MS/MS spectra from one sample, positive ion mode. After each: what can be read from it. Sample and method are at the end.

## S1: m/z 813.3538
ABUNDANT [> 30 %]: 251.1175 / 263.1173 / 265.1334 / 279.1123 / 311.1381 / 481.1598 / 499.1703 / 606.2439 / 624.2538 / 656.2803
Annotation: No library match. Formula: undetermined. Energy setting: 27.5.

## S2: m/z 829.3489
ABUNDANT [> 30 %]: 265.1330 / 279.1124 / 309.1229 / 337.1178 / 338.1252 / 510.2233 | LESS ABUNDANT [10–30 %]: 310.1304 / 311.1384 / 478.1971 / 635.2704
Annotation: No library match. Formula: undetermined. Energy setting: 27.5.

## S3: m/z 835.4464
ABUNDANT [> 30 %]: 81.0704 [C6H9+] / 95.0859 [C7H11+] / 107.0857 [C8H11+] / 109.1014 [C8H13+] / 123.1168 [C9H15+] / 455.3514 [C30H47O3+] | LESS ABUNDANT [10–30 %]: 97.0287 [C5H5O2+] / 119.0856 [C9H11+] / 121.1012 [C9H13+] / 135.1167 [C10H15+]
Annotation: Best ion formula, uncertain: C44H67O15+. Energy setting: 27.5.

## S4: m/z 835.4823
ABUNDANT [> 30 %]: 73.0291 [C3H5O2+] / 81.0704 [C6H9+] / 85.0289 [C4H5O2+] / 95.0859 [C7H11+] / 107.0858 [C8H11+] / 109.1014 [C8H13+] / 121.1013 [C9H13+] / 123.1169 [C9H15+] / 369.2785 [C25H37O2+] / 455.3517 [C30H47O3+]
Annotation: Best ion formula, uncertain: C45H71O14+. Energy setting: 27.5.

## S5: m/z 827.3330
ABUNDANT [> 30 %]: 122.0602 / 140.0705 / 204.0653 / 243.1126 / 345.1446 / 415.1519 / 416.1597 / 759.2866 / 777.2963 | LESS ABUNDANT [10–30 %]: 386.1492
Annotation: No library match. Formula: undetermined. Fragments with one fitting formula: 140.0705 C7H10NO2+, 122.0602 C7H8NO+. Energy setting: 27.5.

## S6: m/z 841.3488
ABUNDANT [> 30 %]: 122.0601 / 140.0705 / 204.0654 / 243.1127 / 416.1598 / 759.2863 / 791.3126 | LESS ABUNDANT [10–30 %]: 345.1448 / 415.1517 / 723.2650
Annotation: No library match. Formula: undetermined. Fragments with one fitting formula: 140.0705 C7H10NO2+, 122.0601 C7H8NO+. Energy setting: 27.5.

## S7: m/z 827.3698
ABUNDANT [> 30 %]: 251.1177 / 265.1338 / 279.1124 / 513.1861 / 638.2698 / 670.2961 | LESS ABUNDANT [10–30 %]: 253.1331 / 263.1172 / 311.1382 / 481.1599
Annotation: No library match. Formula: undetermined. Energy setting: 27.5.

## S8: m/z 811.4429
ABUNDANT [> 30 %]: 811.4439 [precursor] | LESS ABUNDANT [10–30 %]: 501.2301 [C22H38NaO11+] | LOW ABUNDANCE [≤ 10 %]: 61.0292 [C2H5O2+] / 67.0550 [C5H7+] / 79.0548 [C6H7+] / 81.0341 [C5H5O+] / 81.0704 [C6H9+] / 91.0547 [C7H7+] / 93.0703 [C7H9+] / 551.2820 [C27H44NaO10+]
Annotation: Best ion formula, uncertain: C40H68NaO15+. Energy setting: 27.5.

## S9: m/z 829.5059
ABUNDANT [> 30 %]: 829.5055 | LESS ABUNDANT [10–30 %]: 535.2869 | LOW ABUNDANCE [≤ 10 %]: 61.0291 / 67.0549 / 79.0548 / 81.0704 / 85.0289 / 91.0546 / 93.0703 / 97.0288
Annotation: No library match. Formula: undetermined. Fragments with one fitting formula: 97.0288 C5H5O2+, 93.0703 C7H9+, 91.0546 C7H7+, 85.0289 C4H5O2+, 81.0704 C6H9+, 79.0548 C6H7+. Often a marker: 91.0546 (benzyl or tropylium); isomers are possible. Energy setting: 27.5.

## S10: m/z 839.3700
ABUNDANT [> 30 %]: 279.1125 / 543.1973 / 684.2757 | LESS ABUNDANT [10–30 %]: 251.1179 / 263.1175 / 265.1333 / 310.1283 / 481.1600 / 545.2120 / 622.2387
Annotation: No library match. Formula: undetermined. Energy setting: 27.5.

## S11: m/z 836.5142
ABUNDANT [> 30 %]: 67.0550 [C5H7+] / 81.0704 [C6H9+] / 91.0547 [C7H7+] / 93.0703 [C7H9+] / 105.0702 [C8H9+] / 133.1011 [C10H13+] / 253.1432 [C14H21O4+] / 275.2003 [C18H27O2+] / 349.2370 [C21H33O4+] / 639.4249 [C39H59O7+]
Annotation: Ion C45H74NO13+, likely [M+NH4]+ of C45H70O13; structure open. Energy setting: 27.5.

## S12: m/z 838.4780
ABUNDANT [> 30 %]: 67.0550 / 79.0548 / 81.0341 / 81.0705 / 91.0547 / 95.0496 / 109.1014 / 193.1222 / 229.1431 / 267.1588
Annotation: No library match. Formula: undetermined. Fragments with one fitting formula: 109.1014 C8H13+, 95.0496 C6H7O+, 91.0547 C7H7+, 81.0705 C6H9+, 81.0341 C5H5O+, 79.0548 C6H7+. Often a marker: 91.0547 (benzyl or tropylium); isomers are possible. Energy setting: 27.5.

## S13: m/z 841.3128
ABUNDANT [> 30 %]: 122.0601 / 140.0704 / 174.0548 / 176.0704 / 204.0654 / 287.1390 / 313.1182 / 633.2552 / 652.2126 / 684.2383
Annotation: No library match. Formula: undetermined. Fragments with one fitting formula: 140.0704 C7H10NO2+, 122.0601 C7H8NO+. Energy setting: 27.5.

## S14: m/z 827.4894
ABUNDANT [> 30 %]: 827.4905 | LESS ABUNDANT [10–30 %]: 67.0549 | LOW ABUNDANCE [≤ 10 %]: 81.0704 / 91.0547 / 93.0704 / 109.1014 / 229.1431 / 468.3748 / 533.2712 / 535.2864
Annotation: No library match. Formula: undetermined. Fragments with one fitting formula: 109.1014 C8H13+, 93.0704 C7H9+, 91.0547 C7H7+, 81.0704 C6H9+. Often a marker: 91.0547 (benzyl or tropylium); isomers are possible. Energy setting: 27.5.

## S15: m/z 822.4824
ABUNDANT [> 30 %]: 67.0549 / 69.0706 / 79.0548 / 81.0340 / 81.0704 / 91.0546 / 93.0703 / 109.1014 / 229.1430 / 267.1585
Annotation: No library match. Formula: undetermined. Fragments with one fitting formula: 109.1014 C8H13+, 93.0703 C7H9+, 91.0546 C7H7+, 81.0704 C6H9+, 81.0340 C5H5O+, 79.0548 C6H7+. Often a marker: 91.0546 (benzyl or tropylium); isomers are possible. Energy setting: 27.5.

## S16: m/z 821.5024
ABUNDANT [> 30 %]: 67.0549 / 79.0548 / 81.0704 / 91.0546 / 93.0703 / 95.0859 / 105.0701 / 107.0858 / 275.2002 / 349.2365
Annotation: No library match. Formula: undetermined. Fragments with one fitting formula: 107.0858 C8H11+, 105.0701 C8H9+, 95.0859 C7H11+, 93.0703 C7H9+, 91.0546 C7H7+, 81.0704 C6H9+, 79.0548 C6H7+. Often a marker: 91.0546 (benzyl or tropylium); isomers are possible. Energy setting: 27.5.

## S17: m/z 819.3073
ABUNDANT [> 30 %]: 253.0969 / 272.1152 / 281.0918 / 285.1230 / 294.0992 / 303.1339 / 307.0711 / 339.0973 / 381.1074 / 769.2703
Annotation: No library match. Formula: undetermined. Energy setting: 27.5.

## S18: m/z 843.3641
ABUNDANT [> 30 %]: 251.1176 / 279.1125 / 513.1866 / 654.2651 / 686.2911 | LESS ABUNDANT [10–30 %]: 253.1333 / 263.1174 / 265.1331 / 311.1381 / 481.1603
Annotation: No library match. Formula: undetermined. Energy setting: 27.5.

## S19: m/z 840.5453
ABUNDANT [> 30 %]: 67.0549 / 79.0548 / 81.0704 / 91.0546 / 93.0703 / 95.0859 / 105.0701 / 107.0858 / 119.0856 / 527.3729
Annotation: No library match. Formula: undetermined. Fragments with one fitting formula: 119.0856 C9H11+, 107.0858 C8H11+, 105.0701 C8H9+, 95.0859 C7H11+, 93.0703 C7H9+, 91.0546 C7H7+, 81.0704 C6H9+, 79.0548 C6H7+. Often a marker: 91.0546 (benzyl or tropylium); isomers are possible. Energy setting: 27.5.

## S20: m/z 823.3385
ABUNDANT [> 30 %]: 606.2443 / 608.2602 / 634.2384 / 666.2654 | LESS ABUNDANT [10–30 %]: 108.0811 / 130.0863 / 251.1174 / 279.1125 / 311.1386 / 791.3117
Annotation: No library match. Formula: undetermined. Fragments with one fitting formula: 130.0863 C6H12NO2+, 108.0811 C7H10N+. Energy setting: 27.5.

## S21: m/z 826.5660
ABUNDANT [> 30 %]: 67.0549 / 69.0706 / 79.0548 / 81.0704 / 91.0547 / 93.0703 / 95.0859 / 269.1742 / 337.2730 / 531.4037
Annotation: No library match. Formula: undetermined. Fragments with one fitting formula: 95.0859 C7H11+, 93.0703 C7H9+, 91.0547 C7H7+, 81.0704 C6H9+, 79.0548 C6H7+. Often a marker: 91.0547 (benzyl or tropylium); isomers are possible. Energy setting: 27.5.

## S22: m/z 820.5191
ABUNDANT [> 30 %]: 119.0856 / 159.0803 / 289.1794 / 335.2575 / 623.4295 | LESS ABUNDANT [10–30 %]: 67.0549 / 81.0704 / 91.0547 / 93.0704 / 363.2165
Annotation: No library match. Formula: undetermined. Fragments with one fitting formula: 159.0803 C11H11O+, 119.0856 C9H11+, 93.0704 C7H9+, 91.0547 C7H7+, 81.0704 C6H9+. Often a marker: 91.0547 (benzyl or tropylium); isomers are possible. Energy setting: 27.5.

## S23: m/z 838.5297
ABUNDANT [> 30 %]: 67.0549 [C5H7+] / 81.0704 [C6H9+] / 91.0546 [C7H7+] / 93.0703 [C7H9+] / 105.0701 [C8H9+] / 133.1010 [C10H13+] / 275.2001 [C18H27O2+] / 349.2367 [C21H33O4+] / 543.3673 [C33H51O6+] / 623.4294
Annotation: Best ion formula, uncertain: C45H76NO13+. Energy setting: 27.5.

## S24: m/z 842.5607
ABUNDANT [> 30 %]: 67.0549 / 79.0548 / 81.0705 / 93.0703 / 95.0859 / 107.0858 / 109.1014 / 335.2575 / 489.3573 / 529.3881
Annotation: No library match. Formula: undetermined. Fragments with one fitting formula: 109.1014 C8H13+, 107.0858 C8H11+, 95.0859 C7H11+, 93.0703 C7H9+, 81.0705 C6H9+, 79.0548 C6H7+. Energy setting: 27.5.

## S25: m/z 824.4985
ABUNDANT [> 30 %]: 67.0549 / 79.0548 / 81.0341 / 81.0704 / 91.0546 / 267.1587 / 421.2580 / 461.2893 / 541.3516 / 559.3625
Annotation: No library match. Formula: undetermined. Fragments with one fitting formula: 91.0546 C7H7+, 81.0704 C6H9+, 81.0341 C5H5O+, 79.0548 C6H7+. Often a marker: 91.0546 (benzyl or tropylium); isomers are possible. Energy setting: 27.5.

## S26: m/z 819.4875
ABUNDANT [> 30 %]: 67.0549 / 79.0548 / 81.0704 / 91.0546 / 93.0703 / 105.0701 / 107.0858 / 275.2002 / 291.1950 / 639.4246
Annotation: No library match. Formula: undetermined. Losses from the precursor: C6H12O6 to 639.4246. Fragments with one fitting formula: 107.0858 C8H11+, 105.0701 C8H9+, 93.0703 C7H9+, 91.0546 C7H7+, 81.0704 C6H9+, 79.0548 C6H7+. Often a marker: 91.0546 (benzyl or tropylium); isomers are possible. Energy setting: 27.5.

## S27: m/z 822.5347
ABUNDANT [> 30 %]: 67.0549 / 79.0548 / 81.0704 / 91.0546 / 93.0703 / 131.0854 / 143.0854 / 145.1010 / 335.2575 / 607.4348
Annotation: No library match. Formula: undetermined. Fragments with one fitting formula: 145.1010 C11H13+, 143.0854 C11H11+, 131.0854 C10H11+, 93.0703 C7H9+, 91.0546 C7H7+, 81.0704 C6H9+, 79.0548 C6H7+. Often a marker: 91.0546 (benzyl or tropylium); isomers are possible. Energy setting: 27.5.

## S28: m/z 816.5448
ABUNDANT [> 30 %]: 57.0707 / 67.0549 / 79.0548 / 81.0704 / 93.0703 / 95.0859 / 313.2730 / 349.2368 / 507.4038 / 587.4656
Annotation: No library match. Formula: undetermined. Fragments with one fitting formula: 95.0859 C7H11+, 93.0703 C7H9+, 81.0704 C6H9+, 79.0548 C6H7+. Energy setting: 27.5.

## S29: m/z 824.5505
ABUNDANT [> 30 %]: 67.0549 [C5H7+] / 79.0548 [C6H7+] / 81.0704 [C6H9+] / 91.0547 [C7H7+] / 93.0703 [C7H9+] / 95.0860 [C7H11+] / 105.0702 [C8H9+] / 119.0857 [C9H11+] / 609.4504 | LESS ABUNDANT [10–30 %]: 131.0855 [C10H11+]
Annotation: Best ion formula, uncertain: C45H78NO12+. Energy setting: 27.5.

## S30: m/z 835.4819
ABUNDANT [> 30 %]: 73.0290 [C3H5O2+] / 81.0704 [C6H9+] / 85.0289 [C4H5O2+] / 95.0859 [C7H11+] / 107.0857 [C8H11+] / 109.1013 [C8H13+] / 123.1168 [C9H15+] / 135.1166 [C10H15+] / 171.0650 [C8H11O4+] / 369.2784 [C25H37O2+]
Annotation: Best ion formula, uncertain: C45H71O14+. Energy setting: 27.5.

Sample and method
Source given for the study: Ziziphus jujuba
Instrument: Q Exactive
Data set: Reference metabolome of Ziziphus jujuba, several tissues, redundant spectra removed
